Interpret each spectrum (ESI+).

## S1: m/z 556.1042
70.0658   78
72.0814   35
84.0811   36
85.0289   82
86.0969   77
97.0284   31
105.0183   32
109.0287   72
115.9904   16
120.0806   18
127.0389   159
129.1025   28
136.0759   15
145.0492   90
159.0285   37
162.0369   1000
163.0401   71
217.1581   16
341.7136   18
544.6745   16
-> Low-mass fragments fit 127.0389 C6H7O3+, 109.0287 C6H5O2+, 86.0969 C5H12N+, 85.0289 C4H5O2+, 70.0658 C4H8N+. No confident formula. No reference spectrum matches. Retention time: 7.8 min. CE 30.

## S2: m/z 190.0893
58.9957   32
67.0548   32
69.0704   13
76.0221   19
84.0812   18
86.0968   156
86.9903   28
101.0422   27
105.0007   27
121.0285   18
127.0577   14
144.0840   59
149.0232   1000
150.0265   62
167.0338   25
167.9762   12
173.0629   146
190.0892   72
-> Ion formula probably C8H16NO2S+. This spectrum alone may not be enough to confirm it. Much of the strong signal is not assigned to this ion. The spectrum may be mixed. Retention time: 7.8 min. CE 30.

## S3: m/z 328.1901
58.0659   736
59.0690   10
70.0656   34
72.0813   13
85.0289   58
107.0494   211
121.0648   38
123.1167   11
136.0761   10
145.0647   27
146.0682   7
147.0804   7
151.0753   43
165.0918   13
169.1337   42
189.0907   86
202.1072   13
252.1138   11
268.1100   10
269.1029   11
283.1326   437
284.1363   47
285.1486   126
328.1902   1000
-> Losses from the precursor: C2H7N to 283.1326. [M]+ of C20H26NO3; a weak lead is COc1ccc(CC2c3cc(O)c(OC)cc3CC[N+]2(C)C)cc1 or something close to it. Class: Isoquinolines and derivatives. Retention time: 7.8 min. CE 30.

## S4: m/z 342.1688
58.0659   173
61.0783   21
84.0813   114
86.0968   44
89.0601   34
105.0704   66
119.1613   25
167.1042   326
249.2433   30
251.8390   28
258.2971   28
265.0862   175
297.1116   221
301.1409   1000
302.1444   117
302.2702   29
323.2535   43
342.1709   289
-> Losses from the precursor: C2H7N to 297.1116. Low-mass fragments fit 105.0704 C8H9+, 84.0813 C5H10N+. No confident formula. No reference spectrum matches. Retention time: 7.8 min. CE 30.

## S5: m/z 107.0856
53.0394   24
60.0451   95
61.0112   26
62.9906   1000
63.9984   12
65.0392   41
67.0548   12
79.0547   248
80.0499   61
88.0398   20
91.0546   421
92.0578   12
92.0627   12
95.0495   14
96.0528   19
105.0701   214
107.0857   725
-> Losses from the precursor: C2H4 to 79.0547. Ion formula C8H11+; adduct and structure open. Retention time: 7.9 min. CE 30.

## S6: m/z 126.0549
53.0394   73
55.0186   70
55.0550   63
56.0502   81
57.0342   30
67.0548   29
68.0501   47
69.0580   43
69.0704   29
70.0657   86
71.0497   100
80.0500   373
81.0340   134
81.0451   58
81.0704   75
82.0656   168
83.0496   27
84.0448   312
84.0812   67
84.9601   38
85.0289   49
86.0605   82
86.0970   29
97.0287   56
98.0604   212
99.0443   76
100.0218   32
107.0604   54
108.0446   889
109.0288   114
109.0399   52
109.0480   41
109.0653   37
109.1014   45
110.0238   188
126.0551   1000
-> Losses from the precursor: H2O to 108.0446, CO to 98.0604, C2H2O to 84.0448, CH2O2 to 80.0500. Ion C6H8NO2+, likely [M+H]+ of C6H7NO2; structure open. Retention time: 7.9 min. CE 30.

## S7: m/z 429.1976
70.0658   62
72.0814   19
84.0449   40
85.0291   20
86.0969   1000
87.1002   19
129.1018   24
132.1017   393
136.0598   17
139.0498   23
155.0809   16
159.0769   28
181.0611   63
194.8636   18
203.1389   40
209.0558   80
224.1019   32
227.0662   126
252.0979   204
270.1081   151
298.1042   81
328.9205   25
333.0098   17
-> Ion formula probably C18H29N4O8+. Retention time: 7.7 min. CE 30.

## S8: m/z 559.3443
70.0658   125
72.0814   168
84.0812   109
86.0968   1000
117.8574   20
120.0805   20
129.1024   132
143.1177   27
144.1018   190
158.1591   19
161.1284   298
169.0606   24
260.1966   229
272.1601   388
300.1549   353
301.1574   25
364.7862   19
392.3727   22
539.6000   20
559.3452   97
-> Ion formula probably C25H47N6O8+. This spectrum alone may not be enough to confirm it. Retention time: 7.8 min. CE 30.
Chance of each structure for C25H46N6O8 [M+H]+: CC(C)CC(NC(=O)C(CCC(=O)O)NC(=O)C(C)N)C(=O)NC(C(=O)NC(CCCCN)C(=O)O)C(C)C (in silico) (0.10); not listed (0.90)

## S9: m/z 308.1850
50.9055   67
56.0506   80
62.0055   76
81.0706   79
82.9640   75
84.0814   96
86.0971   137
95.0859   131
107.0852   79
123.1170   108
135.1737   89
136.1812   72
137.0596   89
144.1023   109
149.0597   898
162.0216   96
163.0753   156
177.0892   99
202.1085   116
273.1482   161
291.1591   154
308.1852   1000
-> Losses from the precursor: NH3 to 291.1591, H2O + NH3 to 273.1482. Ion formula probably C17H26NO4+. Retention time: 7.9 min. CE 30.

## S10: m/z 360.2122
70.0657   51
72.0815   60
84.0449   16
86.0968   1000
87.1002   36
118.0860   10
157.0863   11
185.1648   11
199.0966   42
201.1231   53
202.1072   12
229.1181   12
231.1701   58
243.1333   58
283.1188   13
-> [M+H]+ of C16H29N3O6; a weak lead is Glu-Val-Ile, CCC(C)C(NC(=O)C(NC(=O)C(N)CCC(=O)O)C(C)C)C(=O)O or something close to it. Retention time: 7.6 min. CE 30.

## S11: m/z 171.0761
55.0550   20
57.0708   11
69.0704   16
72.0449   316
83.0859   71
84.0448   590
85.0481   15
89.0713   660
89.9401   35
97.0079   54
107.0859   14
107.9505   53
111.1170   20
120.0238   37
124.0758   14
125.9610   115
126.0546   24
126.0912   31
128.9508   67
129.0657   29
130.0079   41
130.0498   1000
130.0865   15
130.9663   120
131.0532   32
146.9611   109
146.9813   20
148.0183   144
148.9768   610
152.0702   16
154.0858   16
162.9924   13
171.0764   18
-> [M+H-H2O]+ of C7H12N2O4; best candidate, uncertain: Aceglutamide, CC(=O)NC(CCC(N)=O)C(=O)O. The spectrum may be mixed. Retention time: 7.7 min. CE 30.
Chance of each structure for C7H12N2O4 [M+H-H2O]+: Aceglutamide, CC(=O)NC(CCC(N)=O)C(=O)O (0.55); not listed (0.45)

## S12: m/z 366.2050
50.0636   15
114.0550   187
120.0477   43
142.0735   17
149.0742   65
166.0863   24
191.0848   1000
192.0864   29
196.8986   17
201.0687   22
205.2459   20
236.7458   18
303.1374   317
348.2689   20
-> Low-mass fragments fit 114.0550 C5H8NO2+. Formula candidates: C15H32N3O5S+, score 0.84. The first would be C15H31N3O5S as [M+H]+. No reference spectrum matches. Retention time: 7.9 min. CE 30.

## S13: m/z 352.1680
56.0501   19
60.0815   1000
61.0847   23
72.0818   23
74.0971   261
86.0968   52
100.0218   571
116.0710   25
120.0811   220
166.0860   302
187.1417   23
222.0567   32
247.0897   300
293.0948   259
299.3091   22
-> Losses from the precursor: C3H9N to 293.0948. Low-mass fragments fit 120.0811 C8H10N+, 86.0968 C5H12N+, 74.0971 C4H12N+, 60.0815 C3H10N+. No confident formula. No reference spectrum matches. Retention time: 7.7 min. CE 30.

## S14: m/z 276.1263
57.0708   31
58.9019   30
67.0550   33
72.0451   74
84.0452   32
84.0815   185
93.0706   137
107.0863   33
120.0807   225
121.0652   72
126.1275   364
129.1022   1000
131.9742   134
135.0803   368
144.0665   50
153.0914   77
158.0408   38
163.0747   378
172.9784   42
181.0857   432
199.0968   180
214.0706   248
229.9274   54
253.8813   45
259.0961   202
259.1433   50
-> Ion formula C12H22NO4S+; adduct and structure open. This scan alone may not settle the call. Retention time: 7.6 min. CE 30.

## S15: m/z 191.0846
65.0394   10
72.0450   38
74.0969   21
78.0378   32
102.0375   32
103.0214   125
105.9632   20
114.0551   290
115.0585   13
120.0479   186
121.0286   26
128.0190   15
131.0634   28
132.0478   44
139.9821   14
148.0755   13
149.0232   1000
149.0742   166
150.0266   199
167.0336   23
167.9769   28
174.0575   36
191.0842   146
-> Losses from the precursor: C2H2O to 149.0742. Ion formula C7H15N2O2S+; adduct and structure open. Another ion of the same compound would help confirm this. Much of the strong signal is not assigned to this ion. Retention time: 7.9 min. CE 30.

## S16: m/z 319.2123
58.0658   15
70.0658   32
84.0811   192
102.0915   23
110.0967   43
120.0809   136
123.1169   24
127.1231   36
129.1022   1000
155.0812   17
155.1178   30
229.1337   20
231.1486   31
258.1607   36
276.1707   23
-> Low-mass fragments fit 129.1022 C6H13N2O+, 120.0809 C8H10N+, 84.0811 C5H10N+. Formula candidates: C17H27N4O2+, score 0.88. The first would be C17H26N4O2 as [M+H]+. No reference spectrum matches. Retention time: 7.6 min. CE 30.

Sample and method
Organism or sample type: Mus musculus
MS platform: Thermo Q Exactive Orbitrap
Sample: treatment: sham surgery; method: positive mode; time: day 21 after surgery; strain: C57BL/6; material: kidney; chromatography: Reversed phase; ACQUITY UPLC® HSS T3 column
Dataset: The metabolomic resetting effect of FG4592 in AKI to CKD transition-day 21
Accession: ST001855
